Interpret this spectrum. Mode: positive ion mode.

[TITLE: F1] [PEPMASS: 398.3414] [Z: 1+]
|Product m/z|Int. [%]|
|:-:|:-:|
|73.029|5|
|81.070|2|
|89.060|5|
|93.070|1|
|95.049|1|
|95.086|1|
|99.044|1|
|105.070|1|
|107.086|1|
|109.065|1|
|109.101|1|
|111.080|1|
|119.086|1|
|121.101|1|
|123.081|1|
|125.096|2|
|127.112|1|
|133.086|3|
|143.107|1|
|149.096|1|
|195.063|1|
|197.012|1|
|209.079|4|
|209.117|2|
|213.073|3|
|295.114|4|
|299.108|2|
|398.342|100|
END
Low-mass fragments fit 149.096 C10H13O+, 143.107 C8H15O2+, 133.086 C6H13O3+, 127.112 C8H15O+, 125.096 C8H13O+, 123.081 C8H11O+, 121.101 C9H13+, 119.086 C9H11+, 111.080 C7H11O+, 109.101 C8H13+, 109.065 C7H9O+, 107.086 C8H11+, 105.070 C8H9+, 99.044 C5H7O2+, 95.086 C7H11+, 95.049 C6H7O+, 93.070 C7H9+, 89.060 C4H9O2+, 81.070 C6H9+, 73.029 C3H5O2+. Possible markers: 133.086 (polyethylene glycol unit), 89.060 (polyethylene glycol unit). It comes off at 185 s.

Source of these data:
Source given for the study: environmental samples
MS platform: Q Exactive
Preparation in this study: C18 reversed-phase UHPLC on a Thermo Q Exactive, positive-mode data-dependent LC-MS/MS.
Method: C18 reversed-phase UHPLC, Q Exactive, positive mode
Title: EMP 500 Metabolomics
Repository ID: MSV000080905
